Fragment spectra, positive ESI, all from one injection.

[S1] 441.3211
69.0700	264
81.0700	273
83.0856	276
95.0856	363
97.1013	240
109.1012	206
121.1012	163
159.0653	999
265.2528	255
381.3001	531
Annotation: Ion C25H45O6+, likely [M+H]+ of C25H44O6; structure open. Estimated probability 0.98. tR 11 s.
Peak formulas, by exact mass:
69.0700 = C5H9+
81.0700 = C6H9+
83.0856 = C6H11+
95.0856 = C7H11+
97.1013 = C7H13+
109.1012 = C8H13+
121.1012 = C9H13+
159.0653 = C7H11O4+
265.2528 = C18H33O+
381.3001 = C23H41O4+ (C2H4O2 lost)

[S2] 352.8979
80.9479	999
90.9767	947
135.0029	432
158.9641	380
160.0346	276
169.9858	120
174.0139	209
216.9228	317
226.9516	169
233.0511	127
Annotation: Likely inorganic or metal-containing ion. Estimated probability 0.80. tR 19 s.

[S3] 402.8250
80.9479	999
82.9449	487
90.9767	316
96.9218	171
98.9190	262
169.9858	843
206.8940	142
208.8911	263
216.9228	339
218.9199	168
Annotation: Likely inorganic or metal-containing ion. Estimated probability 0.80. tR 16 s.

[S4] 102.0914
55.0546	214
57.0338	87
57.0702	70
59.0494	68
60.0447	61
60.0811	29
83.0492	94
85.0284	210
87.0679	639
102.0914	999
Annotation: Best ion formula, uncertain: C5H12NO+. Estimated probability 0.80. tR 10 s.
Peak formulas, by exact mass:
55.0546 = C4H7+ (CH5NO lost)
57.0338 = C3H5O+ (C2H7N lost)
57.0702 = C4H9+ (CH3NO lost)
59.0494 = C3H7O+ (C2H5N lost)
60.0447 = C2H6NO+ (C3H6 lost)
60.0811 = C3H10N+ (C2H2O lost)
102.0914 = C5H12NO+ precursor

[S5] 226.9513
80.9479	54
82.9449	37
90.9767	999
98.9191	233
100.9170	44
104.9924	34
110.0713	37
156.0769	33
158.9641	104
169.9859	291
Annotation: Likely inorganic or metal-containing ion. Estimated probability 0.80. tR 16 s.

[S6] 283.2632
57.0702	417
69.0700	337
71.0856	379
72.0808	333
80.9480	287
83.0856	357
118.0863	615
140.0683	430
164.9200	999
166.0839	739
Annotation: Ion formula C18H35O2+; adduct and structure open. tR 23 s.

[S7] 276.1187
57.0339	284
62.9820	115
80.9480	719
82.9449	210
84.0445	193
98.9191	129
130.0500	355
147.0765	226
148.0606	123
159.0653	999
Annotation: Ion C10H18N3O6+, likely [M+H]+ of C10H17N3O6; structure open. Estimated probability 0.89. tR 24 s.
Peak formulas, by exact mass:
57.0339 = C3H5O+
84.0445 = C4H6NO+
130.0500 = C5H8NO3+
147.0765 = C5H11N2O3+
148.0606 = C5H10NO4+
159.0653 = C7H11O4+
Candidates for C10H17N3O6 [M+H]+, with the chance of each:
gamma-Glutamylglutamine, NC(=O)CCC(NC(=O)CCC(N)C(=O)O)C(=O)O: 0.09
Gln-Glu, NC(=O)CCC(N)C(=O)NC(CCC(=O)O)C(=O)O: 0.06
something else: 0.85

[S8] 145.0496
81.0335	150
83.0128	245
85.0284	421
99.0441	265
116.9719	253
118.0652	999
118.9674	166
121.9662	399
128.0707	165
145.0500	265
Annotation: Ion formula C6H9O4+; adduct and structure open. This scan alone may not settle the call. tR 13 s.

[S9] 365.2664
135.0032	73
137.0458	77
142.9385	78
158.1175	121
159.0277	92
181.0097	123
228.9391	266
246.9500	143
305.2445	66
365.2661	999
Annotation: Precursor loses C2H4O2 to 305.2445. Low-mass fragments fit 158.1175 C8H16NO2+, 137.0458 C5H5N4O+. Formula: undetermined. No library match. tR 27 s.

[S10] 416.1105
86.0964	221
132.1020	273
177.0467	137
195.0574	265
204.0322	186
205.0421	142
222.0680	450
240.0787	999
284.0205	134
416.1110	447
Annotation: Ion C18H23ClNO8+, likely [M+H]+ of C18H22ClNO8; structure open. Estimated probability 0.76. tR 31 s.
Peak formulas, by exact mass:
86.0964 = C5H12N+
132.1020 = C6H14NO2+
177.0467 = C11H10Cl+
195.0574 = C11H12ClO+
205.0421 = C12H10ClO+
222.0680 = C12H13ClNO+
240.0787 = C12H15ClNO2+
416.1110 = C18H23ClNO8+ precursor
Candidates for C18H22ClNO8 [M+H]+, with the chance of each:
NC1(c2ccccc2Cl)CCCC(OC2OC(C(=O)O)C(O)C(O)C2O)C1=O (in silico): 0.13
something else: 0.87

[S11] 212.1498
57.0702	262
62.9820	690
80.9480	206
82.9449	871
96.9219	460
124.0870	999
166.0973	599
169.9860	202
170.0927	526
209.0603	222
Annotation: Low-mass fragments fit 166.0973 C8H12N3O+, 124.0870 C6H10N3+. Formula: undetermined. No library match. tR 25 s.

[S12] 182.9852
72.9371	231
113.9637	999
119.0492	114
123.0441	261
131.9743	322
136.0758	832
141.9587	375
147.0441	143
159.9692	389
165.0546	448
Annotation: Probably not a sample metabolite as such: iron adduct ion, FeC5H7N2O2+. Estimated probability 0.77. tR 33 s.

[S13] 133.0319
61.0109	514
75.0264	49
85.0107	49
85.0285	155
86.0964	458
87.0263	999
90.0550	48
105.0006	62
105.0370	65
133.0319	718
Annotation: Precursor loses CH2O2 to 87.0263, CH4S to 85.0285. Low-mass fragments fit 85.0285 C4H5O2+. Formula: undetermined. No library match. tR 26 s.

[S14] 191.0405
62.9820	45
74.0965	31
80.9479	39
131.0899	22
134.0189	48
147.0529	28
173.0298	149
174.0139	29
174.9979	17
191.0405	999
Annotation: Precursor loses NH3 to 174.0139, H2O to 173.0298. Formula: undetermined. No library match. tR 17 s.

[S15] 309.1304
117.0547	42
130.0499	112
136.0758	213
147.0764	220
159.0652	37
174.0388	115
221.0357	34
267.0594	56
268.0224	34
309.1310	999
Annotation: Best ion formula, uncertain: C11H21N2O8+. The call may need more than this one scan. Estimated probability 0.66. tR 28 s.
Peak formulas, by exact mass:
117.0547 = C5H9O3+
130.0499 = C5H8NO3+
136.0758 = C8H10NO+
147.0764 = C5H11N2O3+
159.0652 = C7H11O4+
174.0388 = C6H8NO5+
309.1310 = C11H21N2O8+ precursor
Candidates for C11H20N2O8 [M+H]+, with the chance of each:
NC(=O)CCC(NCC(=O)C(O)C(O)C(O)CO)C(=O)O: 0.30
something else: 0.70

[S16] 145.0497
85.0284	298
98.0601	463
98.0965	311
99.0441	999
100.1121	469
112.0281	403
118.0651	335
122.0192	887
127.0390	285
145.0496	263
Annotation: Ion formula C6H9O4+; adduct and structure open. tR 33 s.

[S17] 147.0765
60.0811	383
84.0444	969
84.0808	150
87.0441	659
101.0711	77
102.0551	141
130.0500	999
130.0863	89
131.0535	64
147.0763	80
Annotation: [M+H]+ of C5H10N2O3, probably Glutamine, NC(=O)CCC(N)C(=O)O. Estimated probability 0.86. tR 21 s.
Peak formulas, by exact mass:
60.0811 = C3H10N+ (C2HNO3 lost)
84.0444 = C4H6NO+ (CH5NO2 lost)
87.0441 = C4H7O2+ (CH4N2O lost)
101.0711 = C4H9N2O+ (CH2O2 lost)
102.0551 = C4H8NO2+ (CH3NO lost)
130.0500 = C5H8NO3+ (NH3 lost)
147.0763 = C5H11N2O3+ precursor
Candidates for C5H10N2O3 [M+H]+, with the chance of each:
Glutamine, NC(=O)CCC(N)C(=O)O: 0.86
something else: 0.14

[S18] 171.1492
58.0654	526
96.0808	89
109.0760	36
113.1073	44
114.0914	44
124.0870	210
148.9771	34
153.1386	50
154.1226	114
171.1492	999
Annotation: Ion C9H19N2O+, likely [M+H]+ of C9H18N2O; structure open. Estimated probability 0.86. tR 29 s.
Peak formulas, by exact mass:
58.0654 = C3H8N+
96.0808 = C6H10N+ (C3H9NO lost)
109.0760 = C6H9N2+ (C3H10O lost)
113.1073 = C6H13N2+ (C3H6O lost)
114.0914 = C6H12NO+ (C3H7N lost)
153.1386 = C9H17N2+ (H2O lost)
154.1226 = C9H16NO+ (NH3 lost)
171.1492 = C9H19N2O+ precursor
Candidates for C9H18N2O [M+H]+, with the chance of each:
CC1(C)CC(=NO)CC(C)(C)N1: 0.10
something else: 0.90

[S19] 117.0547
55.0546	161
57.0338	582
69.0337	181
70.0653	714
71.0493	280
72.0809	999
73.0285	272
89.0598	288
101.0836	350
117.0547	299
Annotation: Precursor loses CO to 89.0598, CH2O2 to 71.0493, C2H4O2 to 57.0338. Low-mass fragments fit 89.0598 C4H9O2+, 73.0285 C3H5O2+, 71.0493 C4H7O+, 69.0337 C4H5O+, 57.0338 C3H5O+, 55.0546 C4H7+. Formula: undetermined. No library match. tR 5 s.

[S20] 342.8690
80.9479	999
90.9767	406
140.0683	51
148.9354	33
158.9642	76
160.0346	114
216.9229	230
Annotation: Likely inorganic or metal-containing ion. Estimated probability 0.80. tR 18 s.

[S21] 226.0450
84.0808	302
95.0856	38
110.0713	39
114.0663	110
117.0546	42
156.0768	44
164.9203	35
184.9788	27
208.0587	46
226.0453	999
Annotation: Low-mass fragments fit 114.0663 C4H8N3O+. Formula: undetermined. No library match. tR 30 s.

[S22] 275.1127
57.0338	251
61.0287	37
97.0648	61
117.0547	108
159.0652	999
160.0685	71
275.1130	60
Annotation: Best ion formula, uncertain: C12H19O7+. The call may need more than this one scan. Estimated probability 0.76. tR 7 s.
Peak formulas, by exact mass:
57.0338 = C3H5O+
97.0648 = C6H9O+
117.0547 = C5H9O3+
159.0652 = C7H11O4+
275.1130 = C12H19O7+ precursor

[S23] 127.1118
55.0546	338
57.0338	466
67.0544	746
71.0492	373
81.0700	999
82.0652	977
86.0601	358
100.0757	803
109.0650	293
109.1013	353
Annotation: Precursor loses H2O to 109.1013, C2H6O to 81.0700, C4H8 to 71.0492. Low-mass fragments fit 109.1013 C8H13+, 82.0652 C5H8N+, 81.0700 C6H9+, 71.0492 C4H7O+, 67.0544 C5H7+, 57.0338 C3H5O+, 55.0546 C4H7+. Formula: undetermined. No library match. tR 6 s.

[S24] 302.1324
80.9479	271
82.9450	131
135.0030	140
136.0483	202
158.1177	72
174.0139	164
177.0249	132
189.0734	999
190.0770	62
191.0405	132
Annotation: Formula candidates: C16H20N3OS+ (score 0.33, explains 43%). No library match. tR 20 s.

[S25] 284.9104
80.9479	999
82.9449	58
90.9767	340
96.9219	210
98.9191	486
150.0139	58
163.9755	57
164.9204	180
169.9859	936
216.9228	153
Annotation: Likely inorganic or metal-containing ion. Estimated probability 0.80. tR 16 s.

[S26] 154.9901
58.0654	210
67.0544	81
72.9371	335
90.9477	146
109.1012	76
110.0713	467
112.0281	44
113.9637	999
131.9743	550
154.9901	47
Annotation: Likely inorganic or metal-containing ion. Estimated probability 0.80. tR 32 s.

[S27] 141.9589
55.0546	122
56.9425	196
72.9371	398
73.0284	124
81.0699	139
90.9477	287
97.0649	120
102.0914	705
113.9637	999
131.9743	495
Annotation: Probably not a sample metabolite as such: iron adduct ion, FeC3H4NO2+. Estimated probability 0.97. tR 7 s.

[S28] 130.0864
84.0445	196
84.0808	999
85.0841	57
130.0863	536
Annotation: [M+H]+ of C6H11NO2; best candidate, uncertain: Pipecolic acid, O=C(O)C1CCCCN1. Estimated probability 0.69. tR 24 s.
Peak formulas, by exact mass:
84.0445 = C4H6NO+ (C2H6O lost)
84.0808 = C5H10N+ (CH2O2 lost)
130.0863 = C6H12NO2+ precursor
Candidates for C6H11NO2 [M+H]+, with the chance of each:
Pipecolic acid, O=C(O)C1CCCCN1: 0.69
something else: 0.31

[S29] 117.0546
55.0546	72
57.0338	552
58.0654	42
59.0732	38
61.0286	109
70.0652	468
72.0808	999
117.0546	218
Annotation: Precursor loses C2H4O2 to 57.0338. Low-mass fragments fit 61.0286 C2H5O2+, 57.0338 C3H5O+, 55.0546 C4H7+. Formula: undetermined. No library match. tR 32 s.

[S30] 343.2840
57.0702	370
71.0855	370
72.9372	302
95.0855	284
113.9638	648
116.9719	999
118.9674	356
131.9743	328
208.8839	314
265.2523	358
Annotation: Best ion formula, uncertain: C20H39O4+. Much of the strong signal is not assigned to this ion. tR 13 s.

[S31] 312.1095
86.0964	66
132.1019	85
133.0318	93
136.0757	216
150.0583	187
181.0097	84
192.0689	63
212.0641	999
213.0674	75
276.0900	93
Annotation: Low-mass fragments fit 136.0757 C8H10NO+, 132.1019 C6H14NO2+, 86.0964 C5H12N+. Formula: undetermined. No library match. tR 32 s.

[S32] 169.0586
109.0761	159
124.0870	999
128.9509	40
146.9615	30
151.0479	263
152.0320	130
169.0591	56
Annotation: Ion formula C5H10N2NaO3+; adduct and structure open. Much of the strong signal is not assigned to this ion. tR 22 s.

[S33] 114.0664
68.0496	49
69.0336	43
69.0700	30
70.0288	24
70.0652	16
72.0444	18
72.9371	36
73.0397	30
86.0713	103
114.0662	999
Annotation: Ion C4H8N3O+, likely [M+H]+ of C4H7N3O; structure open. tR 26 s.

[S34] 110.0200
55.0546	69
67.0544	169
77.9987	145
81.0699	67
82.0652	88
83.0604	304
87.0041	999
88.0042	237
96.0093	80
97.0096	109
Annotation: Formula: undetermined. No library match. tR 31 s.

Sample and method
Source: Baboon
Instrument: Q Exactive
Study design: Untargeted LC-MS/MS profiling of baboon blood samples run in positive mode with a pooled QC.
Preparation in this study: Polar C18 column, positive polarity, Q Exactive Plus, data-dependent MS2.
Sample metadata: method: Polar C18, positive polarity, Q Exactive Plus, ddMS2; material: blood
Data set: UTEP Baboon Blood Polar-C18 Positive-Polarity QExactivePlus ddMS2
